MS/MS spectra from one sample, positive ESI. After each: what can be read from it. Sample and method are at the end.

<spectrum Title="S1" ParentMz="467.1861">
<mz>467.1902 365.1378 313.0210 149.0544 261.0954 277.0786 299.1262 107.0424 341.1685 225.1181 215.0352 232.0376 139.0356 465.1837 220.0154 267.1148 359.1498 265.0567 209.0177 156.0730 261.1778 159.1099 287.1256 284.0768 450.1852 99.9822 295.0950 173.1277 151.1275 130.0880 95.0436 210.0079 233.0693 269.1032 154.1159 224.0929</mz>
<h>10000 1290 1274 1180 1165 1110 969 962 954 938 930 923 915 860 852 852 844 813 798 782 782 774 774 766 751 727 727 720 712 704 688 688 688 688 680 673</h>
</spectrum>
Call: Tentative composition C21H32NaO10+. This scan alone may not settle the call. Observed at 2.9 min.

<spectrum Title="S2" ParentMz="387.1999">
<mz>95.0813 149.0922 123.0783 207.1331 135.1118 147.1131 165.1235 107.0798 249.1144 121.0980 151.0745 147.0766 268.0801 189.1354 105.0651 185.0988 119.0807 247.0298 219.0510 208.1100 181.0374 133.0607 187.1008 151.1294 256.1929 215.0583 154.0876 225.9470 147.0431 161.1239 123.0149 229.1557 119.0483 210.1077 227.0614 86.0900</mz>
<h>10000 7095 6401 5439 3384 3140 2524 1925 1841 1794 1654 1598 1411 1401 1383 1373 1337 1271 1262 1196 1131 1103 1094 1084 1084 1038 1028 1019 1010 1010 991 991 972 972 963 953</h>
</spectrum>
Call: Ion C19H31O8+, likely [M+H]+ of C19H30O8; structure open. Much of the strong signal is not assigned to this ion. Observed at 3.2 min.

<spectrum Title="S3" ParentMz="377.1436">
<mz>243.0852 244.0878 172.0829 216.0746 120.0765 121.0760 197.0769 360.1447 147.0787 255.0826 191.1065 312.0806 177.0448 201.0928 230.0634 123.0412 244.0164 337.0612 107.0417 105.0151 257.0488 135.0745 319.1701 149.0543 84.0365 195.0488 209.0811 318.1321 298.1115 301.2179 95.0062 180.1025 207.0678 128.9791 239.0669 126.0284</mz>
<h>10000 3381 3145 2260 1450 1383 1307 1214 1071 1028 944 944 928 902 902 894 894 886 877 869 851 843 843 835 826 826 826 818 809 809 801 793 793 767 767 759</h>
<ion>"C11H15O6+" "" "" "" "C3H10N3O2+" "C7H9N2+" "C5H13N2O6+" "" "C8H9N3+•" "" "C12H15O2+" "" "" "" "" "" "" "" "" "" "" "" "" "C4H9N2O4+" "" "" "" "" "" "" "" "" "" "" "" "C4H4N3O2+"</ion>
</spectrum>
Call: Tentatively Riboflavin, Cc1cc2nc3c(=O)[nH]c(=O)nc-3n(CC(O)C(O)C(O)CO)c2cc1C (C17H20N4O6, [M+H]+). Confidence 0.58. Observed at 3.2 min.
Chance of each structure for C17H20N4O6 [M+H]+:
  Riboflavin, Cc1cc2nc3c(=O)[nH]c(=O)nc-3n(CC(O)C(O)C(O)CO)c2cc1C: 0.58
  Cc1ccc2c(nc3c(=O)[nH]c(=O)nc-3n2CC(O)C(O)C(O)CO)c1C: 0.07
  none of these: 0.35

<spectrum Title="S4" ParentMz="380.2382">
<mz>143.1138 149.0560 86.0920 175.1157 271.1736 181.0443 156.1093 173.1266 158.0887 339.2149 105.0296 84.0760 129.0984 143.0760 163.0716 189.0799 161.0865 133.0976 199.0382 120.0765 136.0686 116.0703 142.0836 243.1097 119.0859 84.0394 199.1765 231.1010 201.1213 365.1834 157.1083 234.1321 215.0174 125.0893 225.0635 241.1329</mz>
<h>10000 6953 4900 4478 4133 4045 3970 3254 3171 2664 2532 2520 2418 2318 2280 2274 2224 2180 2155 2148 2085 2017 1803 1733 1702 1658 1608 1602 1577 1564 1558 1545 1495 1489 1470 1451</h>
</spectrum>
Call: By mass alone: 119.0859 C9H11+, 116.0703 C5H10NO2+. Observed at 3.3 min.

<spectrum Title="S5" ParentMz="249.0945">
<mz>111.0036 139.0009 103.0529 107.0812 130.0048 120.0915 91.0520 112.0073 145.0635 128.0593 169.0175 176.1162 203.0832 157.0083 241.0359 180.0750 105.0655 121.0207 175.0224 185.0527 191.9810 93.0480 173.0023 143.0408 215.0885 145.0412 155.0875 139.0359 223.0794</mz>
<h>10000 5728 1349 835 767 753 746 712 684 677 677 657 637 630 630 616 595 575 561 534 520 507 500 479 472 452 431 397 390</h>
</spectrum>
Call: By mass alone: 107.0812 C3H11N2O2+, 105.0655 C3H9N2O2+. Observed at 3.4 min.

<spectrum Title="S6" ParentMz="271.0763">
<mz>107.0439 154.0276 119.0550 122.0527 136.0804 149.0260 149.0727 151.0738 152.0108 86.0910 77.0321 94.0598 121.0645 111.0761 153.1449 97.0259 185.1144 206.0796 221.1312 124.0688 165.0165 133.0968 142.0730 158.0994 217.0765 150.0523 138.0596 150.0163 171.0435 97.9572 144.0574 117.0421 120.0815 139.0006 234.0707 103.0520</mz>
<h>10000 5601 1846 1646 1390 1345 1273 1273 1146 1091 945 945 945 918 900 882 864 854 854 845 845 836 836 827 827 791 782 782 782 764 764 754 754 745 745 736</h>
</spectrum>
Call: By mass alone: 133.0968 C5H13N2O2+, 121.0645 C8H9O+. Observed at 3.4 min.

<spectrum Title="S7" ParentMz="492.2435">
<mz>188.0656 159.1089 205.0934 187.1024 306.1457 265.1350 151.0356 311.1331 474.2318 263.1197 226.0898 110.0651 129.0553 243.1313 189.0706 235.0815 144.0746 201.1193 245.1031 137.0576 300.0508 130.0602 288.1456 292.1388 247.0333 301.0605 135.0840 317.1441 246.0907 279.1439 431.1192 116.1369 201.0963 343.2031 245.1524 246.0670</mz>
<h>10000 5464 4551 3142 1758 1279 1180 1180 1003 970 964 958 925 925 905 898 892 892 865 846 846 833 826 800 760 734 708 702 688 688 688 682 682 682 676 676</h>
<ion>"C6H10N3O4+" "" "C6H13N4O4+" "" "C17H22O5+•" "" "" "C13H19N4O5+" "C23H32N5O6+" "" "" "" "" "" "" "" "" "" "C12H13N4O2+" "" "" "C4H8N3O2+" "C14H18N5O2+" "" "C11H7N2O5+" "" "" "C12H21N4O6+" "C17H12NO+" "" "" "" "" "" "C16H21O2+" ""</ion>
</spectrum>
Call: Tentative composition C23H34N5O7+. Confidence 0.67. Observed at 3.5 min.

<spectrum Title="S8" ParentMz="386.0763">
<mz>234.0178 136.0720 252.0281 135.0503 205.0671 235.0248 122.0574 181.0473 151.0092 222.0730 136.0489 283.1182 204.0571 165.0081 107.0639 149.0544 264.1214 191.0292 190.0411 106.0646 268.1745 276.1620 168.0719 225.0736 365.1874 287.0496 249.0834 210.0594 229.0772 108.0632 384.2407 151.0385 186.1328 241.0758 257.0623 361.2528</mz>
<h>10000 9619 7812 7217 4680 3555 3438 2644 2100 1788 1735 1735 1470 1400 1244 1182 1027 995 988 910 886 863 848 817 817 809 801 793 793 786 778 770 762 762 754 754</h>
<ion>"" "C3H10N3O3+" "" "" "" "C12H7F2NS+•" "" "" "" "" "" "" "" "" "C3H11N2S+" "C5H10FN2S+" "" "" "" "C7H8N+" "" "" "" "" "" "" "" "" "" "" "" "" "" "C14H10FN2O+" "" ""</ion>
</spectrum>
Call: [M+H]+ of C16H14F3N3O3S; a weak lead is Cc1c(OCC(F)(F)F)ccnc1CS(=O)c1nc2ccc(O)cc2[nH]1 or something close to it. Class: Benzimidazoles. Confidence 0.51. Observed at 3.6 min.
Chance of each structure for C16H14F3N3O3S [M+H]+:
  Cc1c(OCC(F)(F)F)ccnc1CS(=O)c1nc2ccc(O)cc2[nH]1: 0.33
  Cc1c(OCC(F)(F)F)ccnc1CS(=O)(=O)c1nc2ccccc2[nH]1: 0.27
  none of these: 0.40

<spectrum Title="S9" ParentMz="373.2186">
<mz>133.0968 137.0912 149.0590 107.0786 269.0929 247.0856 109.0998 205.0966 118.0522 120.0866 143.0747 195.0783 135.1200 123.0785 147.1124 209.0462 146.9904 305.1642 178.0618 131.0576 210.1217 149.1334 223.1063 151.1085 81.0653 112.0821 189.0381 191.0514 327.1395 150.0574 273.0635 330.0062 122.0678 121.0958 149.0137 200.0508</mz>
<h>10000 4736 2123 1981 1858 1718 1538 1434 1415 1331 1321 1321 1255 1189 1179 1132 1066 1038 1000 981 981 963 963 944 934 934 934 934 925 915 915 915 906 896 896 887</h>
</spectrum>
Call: Tentative composition C19H33O7+. This scan alone may not settle the call. Much of the strong signal is not assigned to this ion. Observed at 3.7 min.

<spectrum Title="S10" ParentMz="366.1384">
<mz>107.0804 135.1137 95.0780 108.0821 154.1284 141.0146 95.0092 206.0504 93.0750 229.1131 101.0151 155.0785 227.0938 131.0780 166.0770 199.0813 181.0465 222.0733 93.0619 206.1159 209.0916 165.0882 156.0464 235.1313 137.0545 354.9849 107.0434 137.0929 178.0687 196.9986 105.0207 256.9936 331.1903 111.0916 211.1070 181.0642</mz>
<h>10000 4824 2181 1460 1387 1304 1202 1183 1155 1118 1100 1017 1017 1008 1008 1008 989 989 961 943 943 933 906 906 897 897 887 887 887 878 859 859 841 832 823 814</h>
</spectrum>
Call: By mass alone: 111.0916 C6H11N2+, 107.0804 C3H11N2O2+. Observed at 3.9 min.

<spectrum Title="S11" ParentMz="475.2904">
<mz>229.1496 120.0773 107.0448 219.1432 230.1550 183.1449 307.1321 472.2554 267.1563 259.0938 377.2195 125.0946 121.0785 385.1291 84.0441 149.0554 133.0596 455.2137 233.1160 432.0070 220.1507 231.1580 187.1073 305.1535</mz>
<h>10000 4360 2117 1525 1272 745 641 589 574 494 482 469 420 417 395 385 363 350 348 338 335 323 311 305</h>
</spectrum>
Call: Tentative composition C25H39N4O5+. Much of the strong signal is not assigned to this ion. Observed at 3.9 min.

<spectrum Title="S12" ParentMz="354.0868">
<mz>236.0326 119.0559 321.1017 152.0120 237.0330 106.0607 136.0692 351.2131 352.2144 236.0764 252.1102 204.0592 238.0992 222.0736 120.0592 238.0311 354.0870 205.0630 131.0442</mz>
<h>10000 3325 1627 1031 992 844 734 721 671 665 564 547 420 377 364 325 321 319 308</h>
<ion>"C12H8F2NS+" "" "" "" "" "" "" "" "" "" "" "" "" "" "" "" "C16H15F3N3OS+ (precursor)" "" ""</ion>
</spectrum>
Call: Likely Cc1c(OCC(F)(F)F)ccnc1CSc1nc2ccccc2[nH]1 (C16H14F3N3OS, [M+H]+). Confidence 0.78. Observed at 4.4 min.
Chance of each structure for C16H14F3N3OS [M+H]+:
  Cc1c(OCC(F)(F)F)ccnc1CSc1nc2ccccc2[nH]1: 0.78
  none of these: 0.22

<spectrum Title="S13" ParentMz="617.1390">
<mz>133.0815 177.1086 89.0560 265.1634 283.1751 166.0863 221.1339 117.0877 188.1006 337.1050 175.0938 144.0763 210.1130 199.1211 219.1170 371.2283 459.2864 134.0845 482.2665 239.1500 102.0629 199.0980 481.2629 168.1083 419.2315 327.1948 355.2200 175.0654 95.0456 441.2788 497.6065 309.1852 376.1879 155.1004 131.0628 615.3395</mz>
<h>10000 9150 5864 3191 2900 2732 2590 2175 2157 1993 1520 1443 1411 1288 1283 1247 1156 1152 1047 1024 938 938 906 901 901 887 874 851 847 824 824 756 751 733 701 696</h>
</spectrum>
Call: By mass alone: 166.0863 C9H12NO2+, 144.0763 C5H10N3O2+. Observed at 4.6 min.

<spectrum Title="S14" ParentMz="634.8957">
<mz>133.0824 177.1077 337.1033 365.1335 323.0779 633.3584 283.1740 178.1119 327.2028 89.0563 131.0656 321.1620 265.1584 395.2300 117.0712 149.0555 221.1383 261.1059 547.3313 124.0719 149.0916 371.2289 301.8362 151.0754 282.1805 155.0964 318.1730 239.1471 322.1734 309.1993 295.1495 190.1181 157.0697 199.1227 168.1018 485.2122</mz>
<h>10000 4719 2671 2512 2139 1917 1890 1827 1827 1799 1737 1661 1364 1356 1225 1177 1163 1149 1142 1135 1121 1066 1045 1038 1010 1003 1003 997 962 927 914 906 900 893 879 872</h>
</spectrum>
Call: By mass alone: 151.0754 C9H11O2+, 149.0916 C5H13N2O3+. Observed at 4.7 min.

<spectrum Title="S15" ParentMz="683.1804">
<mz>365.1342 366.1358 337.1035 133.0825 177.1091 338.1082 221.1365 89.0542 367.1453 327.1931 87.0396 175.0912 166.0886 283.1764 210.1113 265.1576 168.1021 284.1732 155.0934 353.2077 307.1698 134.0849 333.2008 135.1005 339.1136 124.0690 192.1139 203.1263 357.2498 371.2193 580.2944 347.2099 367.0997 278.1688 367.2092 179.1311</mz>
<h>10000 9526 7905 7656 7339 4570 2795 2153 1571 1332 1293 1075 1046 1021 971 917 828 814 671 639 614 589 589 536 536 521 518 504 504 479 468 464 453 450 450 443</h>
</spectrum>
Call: By mass alone: 168.1021 C9H14NO2+, 135.1005 C6H15O3+. Observed at 4.7 min.

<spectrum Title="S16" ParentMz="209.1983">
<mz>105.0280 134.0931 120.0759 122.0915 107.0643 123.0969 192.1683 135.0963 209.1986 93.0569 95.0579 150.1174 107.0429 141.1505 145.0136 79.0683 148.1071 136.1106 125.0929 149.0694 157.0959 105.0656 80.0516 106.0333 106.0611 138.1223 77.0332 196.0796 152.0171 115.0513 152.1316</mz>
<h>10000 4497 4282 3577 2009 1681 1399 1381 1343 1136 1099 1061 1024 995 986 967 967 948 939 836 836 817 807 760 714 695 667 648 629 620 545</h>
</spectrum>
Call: No confident match or formula. Observed at 4.7 min.

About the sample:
Source: Homo sapiens
MS platform: maXis
Study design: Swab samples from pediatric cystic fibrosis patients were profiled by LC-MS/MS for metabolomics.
Method: maXis LC-MS/MS
Clinical group: pediatric cystic fibrosis
Dataset: Pediatric CF samples
Keywords: Cystic fibrosis, pediatric
Repository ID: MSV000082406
